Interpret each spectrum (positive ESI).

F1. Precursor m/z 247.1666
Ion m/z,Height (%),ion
97.065,4,
124.087,100,C6H10N3+
125.092,9,
165.113,3,
189.117,3,
194.872,3,
203.142,3,
212.142,12,
213.019,5,
221.150,17,C10H17N6+ (C2H2 lost)
Assignment: Tentative composition C12H19N6+. This scan alone may not settle the call. Estimated probability 0.90. tR 5.7 min.

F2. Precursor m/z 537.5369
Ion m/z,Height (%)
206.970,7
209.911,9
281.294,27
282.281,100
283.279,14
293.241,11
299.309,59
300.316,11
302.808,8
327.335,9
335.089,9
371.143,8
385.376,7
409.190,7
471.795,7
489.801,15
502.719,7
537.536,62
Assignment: The ion is C34H69N2O2+. This scan alone may not settle the call. tR 6.0 min.

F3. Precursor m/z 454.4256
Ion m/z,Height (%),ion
138.129,15,C9H16N+
166.098,3,
166.123,28,C10H16NO+
167.129,6,
170.156,3,
184.134,60,C10H18NO2+
234.881,4,
270.315,24,C18H40N+
271.315,5,
365.740,4,
408.422,5,C27H54NO+ (CH2O2 lost)
408.491,3,
413.269,8,
436.418,100,
437.420,57,
438.423,9,
452.152,4,
454.426,50,C28H56NO3+ (precursor)
Assignment: The ion is C28H56NO3+. Class: Fatty Acyls. Estimated probability 1.00. tR 5.9 min.

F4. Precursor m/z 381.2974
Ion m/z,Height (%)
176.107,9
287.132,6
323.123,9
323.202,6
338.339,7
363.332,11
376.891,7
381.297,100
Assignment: The ion is C21H42NaO4+. This ion alone may not settle the call. tR 5.6 min.

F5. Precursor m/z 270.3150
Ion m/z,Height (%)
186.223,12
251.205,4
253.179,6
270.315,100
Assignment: Tentative composition C18H40N+. tR 4.1 min.

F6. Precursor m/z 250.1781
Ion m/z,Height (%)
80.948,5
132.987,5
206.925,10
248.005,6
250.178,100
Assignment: Tentative composition C15H24NO2+. This scan alone may not settle the call. tR 3.6 min.

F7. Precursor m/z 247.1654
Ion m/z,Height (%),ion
80.950,5,
121.104,7,
124.087,100,C6H10N3+
125.088,13,
165.113,4,
176.123,5,
185.126,6,
186.129,9,
196.100,4,
221.147,17,
222.154,7,
222.180,7,
223.146,6,
247.167,20,C12H19N6+ (precursor)
Assignment: Tentative composition C12H19N6+. Estimated probability 0.84. tR 5.7 min.

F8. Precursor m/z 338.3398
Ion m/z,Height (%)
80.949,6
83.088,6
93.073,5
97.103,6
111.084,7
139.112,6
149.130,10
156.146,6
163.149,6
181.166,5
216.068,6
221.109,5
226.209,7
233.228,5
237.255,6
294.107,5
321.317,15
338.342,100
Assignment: Tentative composition C22H44NO+. tR 5.9 min.

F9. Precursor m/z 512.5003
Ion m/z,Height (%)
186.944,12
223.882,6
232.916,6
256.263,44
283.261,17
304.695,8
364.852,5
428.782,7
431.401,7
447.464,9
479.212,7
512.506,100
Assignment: Tentative formulas, best first: C32H66NO3+, score 0.13. tR 5.6 min.

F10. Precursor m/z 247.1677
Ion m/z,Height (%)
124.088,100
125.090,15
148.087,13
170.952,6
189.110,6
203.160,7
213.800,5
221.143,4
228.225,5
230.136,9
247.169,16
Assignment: Tentative composition C16H23O2+. Estimated probability 0.54. tR 5.3 min.

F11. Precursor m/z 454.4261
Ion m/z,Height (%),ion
80.944,4,
83.025,4,
138.130,5,
166.123,31,C10H16NO+
169.194,3,
184.135,36,
185.139,4,
229.070,3,
268.306,3,
270.315,13,C18H40N+
271.314,5,
276.147,4,
408.418,6,C27H54NO+ (CH2O2 lost)
413.273,11,
428.943,3,
436.415,100,C28H54NO2+ (H2O lost)
437.413,16,
454.424,34,C28H56NO3+ (precursor)
Assignment: Tentative composition C28H56NO3+. This scan alone may not settle the call. Estimated probability 0.84. tR 5.9 min.

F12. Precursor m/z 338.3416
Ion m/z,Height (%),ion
85.102,5,C6H13+
95.089,7,
97.102,10,C7H13+
111.118,12,
112.123,5,
121.102,12,C9H13+
123.118,14,C9H15+
125.097,6,C8H13O+
125.134,5,
142.122,5,C8H16NO+
150.137,5,
153.166,6,
163.150,10,
184.170,10,C11H22NO+
265.249,5,C18H33O+ (C4H11N lost)
303.305,7,C22H39+ (H2O + NH3 lost)
321.315,22,C22H41O+ (NH3 lost)
338.342,100,C22H44NO+ (precursor)
Assignment: Probably FA 22:1 amide, C22H43NO, as [M+H]+. Estimated probability 0.75. tR 5.9 min.

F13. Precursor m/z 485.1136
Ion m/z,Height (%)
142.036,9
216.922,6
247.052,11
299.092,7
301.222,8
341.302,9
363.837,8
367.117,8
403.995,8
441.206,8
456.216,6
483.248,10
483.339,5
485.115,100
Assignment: Tentative composition C23H21F3N2NaO3S+. This ion alone may not settle the call. tR 5.1 min.

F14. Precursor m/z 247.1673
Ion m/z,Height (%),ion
107.088,8,
124.087,100,C6H10N3+
128.057,9,
165.115,25,
185.136,9,
194.228,13,
201.063,9,
203.136,11,
206.143,22,
212.148,29,
221.150,19,C10H17N6+ (C2H2 lost)
Assignment: Tentative composition C12H19N6+. This scan alone may not settle the call. Estimated probability 0.83. tR 5.3 min.

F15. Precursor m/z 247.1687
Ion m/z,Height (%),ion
124.066,8,
124.087,100,C6H10N3+
125.087,24,
128.951,9,
148.083,11,
165.119,12,
176.126,9,
185.127,7,
189.116,6,
206.142,7,
213.142,6,
221.144,7,
235.848,5,
Assignment: Tentative composition C12H19N6+. This scan alone may not settle the call. Estimated probability 0.82. tR 5.6 min.

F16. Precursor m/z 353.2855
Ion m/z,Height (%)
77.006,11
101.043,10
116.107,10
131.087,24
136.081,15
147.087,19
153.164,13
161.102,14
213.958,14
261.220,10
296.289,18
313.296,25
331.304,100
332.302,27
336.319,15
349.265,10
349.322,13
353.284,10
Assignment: By mass alone: 153.164 C11H21+. tR 5.0 min.

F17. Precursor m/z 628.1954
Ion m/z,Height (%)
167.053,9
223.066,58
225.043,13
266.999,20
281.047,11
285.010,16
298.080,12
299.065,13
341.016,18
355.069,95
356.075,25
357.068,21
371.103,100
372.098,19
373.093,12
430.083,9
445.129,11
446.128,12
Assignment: Reads as siloxane background ion. Estimated probability 0.95. tR 5.7 min.

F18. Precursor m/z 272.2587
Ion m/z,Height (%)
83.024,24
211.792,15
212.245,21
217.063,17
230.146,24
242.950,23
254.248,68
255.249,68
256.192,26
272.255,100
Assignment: Tentative composition C16H34NO2+. tR 3.7 min.

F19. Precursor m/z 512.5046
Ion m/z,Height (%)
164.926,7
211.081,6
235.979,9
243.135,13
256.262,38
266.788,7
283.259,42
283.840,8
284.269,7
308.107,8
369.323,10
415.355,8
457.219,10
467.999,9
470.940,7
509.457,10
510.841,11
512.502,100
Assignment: Tentative composition C32H66NO3+. tR 5.5 min.

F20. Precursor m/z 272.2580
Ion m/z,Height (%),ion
118.090,11,
188.918,9,
197.040,6,
212.233,6,
212.249,5,
229.913,10,
231.949,10,
241.084,9,
254.246,100,C16H32NO+ (H2O lost)
254.284,10,
255.250,23,
256.266,8,
272.259,79,C16H34NO2+ (precursor)
Assignment: The ion is C16H34NO2+. This scan alone may not settle the call. Estimated probability 0.96. tR 3.8 min.

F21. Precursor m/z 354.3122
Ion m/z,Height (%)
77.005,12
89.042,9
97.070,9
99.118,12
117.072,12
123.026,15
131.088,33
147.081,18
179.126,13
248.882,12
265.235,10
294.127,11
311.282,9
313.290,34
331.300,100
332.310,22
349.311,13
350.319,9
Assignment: The ion is C23H41NNa+. This ion alone may not settle the call. Some main peaks are unassigned, so the spectrum may be mixed. tR 5.1 min.

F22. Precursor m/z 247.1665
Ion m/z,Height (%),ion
80.951,5,
124.088,100,C6H10N3+
131.992,4,
179.900,3,
185.137,4,
193.118,5,C8H13N6+ (C4H6 lost)
206.141,5,C10H16N5+ (C2H3N lost)
212.148,23,
213.148,5,
221.152,5,C10H17N6+ (C2H2 lost)
229.099,3,
234.863,3,
247.164,15,C12H19N6+ (precursor)
Assignment: Tentative composition C12H19N6+. This scan alone may not settle the call. Estimated probability 0.90. tR 5.7 min.

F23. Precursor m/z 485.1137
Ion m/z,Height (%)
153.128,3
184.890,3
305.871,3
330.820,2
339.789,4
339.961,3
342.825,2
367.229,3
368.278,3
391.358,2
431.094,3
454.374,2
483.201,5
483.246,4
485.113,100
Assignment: Tentative composition C23H21F3N2NaO3S+. This ion alone may not settle the call. tR 5.1 min.

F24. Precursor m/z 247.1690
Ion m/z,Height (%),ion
124.088,100,
125.089,38,
126.039,9,
148.090,12,
165.125,9,C11H17O+ (C5H6O lost)
189.113,8,
203.136,5,
212.145,18,
213.161,13,
221.156,13,
Assignment: Tentative composition C16H23O2+. This scan alone may not settle the call. Estimated probability 0.87. tR 5.4 min.

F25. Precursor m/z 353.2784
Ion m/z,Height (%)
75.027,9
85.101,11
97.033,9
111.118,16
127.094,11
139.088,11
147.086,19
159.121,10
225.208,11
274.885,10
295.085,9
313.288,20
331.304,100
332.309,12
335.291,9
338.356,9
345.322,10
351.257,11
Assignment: By mass alone: 139.088 C7H11N2O+, 85.101 C6H13+. tR 5.1 min.

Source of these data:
Acquired on: maXis
This injection: run type: blank
Dataset: DrugMetabolism
Keywords: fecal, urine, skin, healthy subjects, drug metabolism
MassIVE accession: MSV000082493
